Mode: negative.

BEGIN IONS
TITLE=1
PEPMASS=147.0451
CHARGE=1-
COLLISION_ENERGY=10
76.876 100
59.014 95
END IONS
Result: Ion formula C9H7O2-; adduct and structure open. A better scan would help confirm this. Some main peaks are unassigned, so the spectrum may be mixed. Eluted at 128 s.

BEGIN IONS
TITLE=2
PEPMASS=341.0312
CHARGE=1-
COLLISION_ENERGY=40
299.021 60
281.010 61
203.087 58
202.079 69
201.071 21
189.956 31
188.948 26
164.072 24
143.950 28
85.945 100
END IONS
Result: Precursor loses C2H2O to 299.021, C2H4O2 to 281.010. No confident formula. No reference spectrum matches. Eluted at 128 s.

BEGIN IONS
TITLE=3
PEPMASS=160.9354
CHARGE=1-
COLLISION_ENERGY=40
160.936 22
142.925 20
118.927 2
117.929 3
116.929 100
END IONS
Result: Reads as inorganic or metal-containing ion. Eluted at 128 s.

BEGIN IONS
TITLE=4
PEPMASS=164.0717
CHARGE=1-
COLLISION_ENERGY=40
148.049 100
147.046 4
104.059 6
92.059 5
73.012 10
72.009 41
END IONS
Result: Ion formula C9H10NO2-; adduct and structure open. Some main peaks are unassigned, so the spectrum may be mixed. Eluted at 128 s.

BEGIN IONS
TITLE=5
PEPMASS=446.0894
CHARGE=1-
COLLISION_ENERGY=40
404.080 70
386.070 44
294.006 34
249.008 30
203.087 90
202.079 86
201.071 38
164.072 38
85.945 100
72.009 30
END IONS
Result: Precursor loses C2H2O to 404.080. Low-mass fragments fit 72.009 C2H2NO2-. No confident formula. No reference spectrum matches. Eluted at 129 s.

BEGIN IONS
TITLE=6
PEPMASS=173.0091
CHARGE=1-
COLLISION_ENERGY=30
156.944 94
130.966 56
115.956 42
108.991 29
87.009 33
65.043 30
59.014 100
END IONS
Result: Ion formula C6H5O6-; adduct and structure open. Some main peaks are unassigned, so the spectrum may be mixed. Eluted at 129 s.

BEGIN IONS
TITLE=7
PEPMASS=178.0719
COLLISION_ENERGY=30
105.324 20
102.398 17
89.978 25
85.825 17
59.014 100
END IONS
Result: C6H12NO5-; most likely C6H13NO5 as [M-H]-. No structure assigned. The spectrum may be mixed. Eluted at 130 s.
Annotated peaks: 59.014 C2H3O2- (C4H9NO3 lost)

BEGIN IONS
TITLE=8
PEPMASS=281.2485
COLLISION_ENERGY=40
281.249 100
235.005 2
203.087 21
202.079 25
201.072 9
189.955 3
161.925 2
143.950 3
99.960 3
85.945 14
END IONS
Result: Ion formula C18H33O2-; adduct and structure open. Eluted at 130 s.

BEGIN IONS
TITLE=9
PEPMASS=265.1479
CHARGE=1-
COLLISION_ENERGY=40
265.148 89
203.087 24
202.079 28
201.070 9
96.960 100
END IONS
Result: [M-H]- of C12H26O4S; probably Dodecyl sulfate, CCCCCCCCCCCCOS(=O)(=O)O or a near isomer. Class: Organic sulfuric acids and derivatives. Eluted at 130 s.
Ranked candidates for C12H26O4S [M-H]-: Dodecyl sulfate, CCCCCCCCCCCCOS(=O)(=O)O: 0.84; something else: 0.16
Annotated peaks: 265.148 precursor; 96.960 HO4S- (C12H24 lost)

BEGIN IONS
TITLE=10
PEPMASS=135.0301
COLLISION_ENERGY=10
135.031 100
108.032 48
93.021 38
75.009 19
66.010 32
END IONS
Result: Ion formula C4H7O5-; adduct and structure open. The spectrum may be mixed. Eluted at 134 s.

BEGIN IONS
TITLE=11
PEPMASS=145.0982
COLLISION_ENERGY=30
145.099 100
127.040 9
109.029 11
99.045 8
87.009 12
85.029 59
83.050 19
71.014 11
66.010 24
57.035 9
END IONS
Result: Ion formula C6H13N2O2-; adduct and structure open. A better scan would help confirm this. The spectrum may be mixed. Eluted at 135 s.
Annotated peaks: 145.099 precursor; 99.045 C5H7O2- (CH6N2 lost); 85.029 C4H5O2- (C2H8N2 lost); 83.050 C5H7O- (CH6N2O lost); 71.014 C3H3O2- (C3H10N2 lost); 57.035 C3H5O- (C3H8N2O lost)

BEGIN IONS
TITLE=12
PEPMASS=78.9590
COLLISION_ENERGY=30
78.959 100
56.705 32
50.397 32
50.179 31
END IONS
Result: Ion formula O3P-; adduct and structure open. May be an in-source fragment. Eluted at 136 s.

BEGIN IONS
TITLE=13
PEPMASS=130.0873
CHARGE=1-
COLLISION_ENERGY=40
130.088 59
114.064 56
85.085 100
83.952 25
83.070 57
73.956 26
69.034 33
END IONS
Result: Ion formula probably C6H12NO2-. Some main peaks are unassigned, so the spectrum may be mixed. Eluted at 136 s.

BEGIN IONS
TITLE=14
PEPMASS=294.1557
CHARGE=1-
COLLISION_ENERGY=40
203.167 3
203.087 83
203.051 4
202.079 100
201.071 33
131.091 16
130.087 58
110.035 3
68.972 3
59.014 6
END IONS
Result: Low-mass fragments fit 130.087 C6H12NO2-, 59.014 C2H3O2-. No confident formula. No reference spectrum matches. Eluted at 136 s.

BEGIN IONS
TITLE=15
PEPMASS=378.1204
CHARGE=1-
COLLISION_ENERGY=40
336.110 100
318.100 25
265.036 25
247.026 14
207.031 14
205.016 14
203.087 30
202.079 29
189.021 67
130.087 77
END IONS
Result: Precursor loses C2H2O to 336.110, C2H4O2 to 318.100. Low-mass fragments fit 130.087 C6H12NO2-. No confident formula. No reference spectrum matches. Eluted at 136 s.

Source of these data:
MS platform: Thermo Orbitrap Exploris 120
Sample metadata: run type: pooled QC; material: Colon; chromatography: HILIC; Premier ZHILIC column (2.1 × 100 mm, 1.7 μm)
Data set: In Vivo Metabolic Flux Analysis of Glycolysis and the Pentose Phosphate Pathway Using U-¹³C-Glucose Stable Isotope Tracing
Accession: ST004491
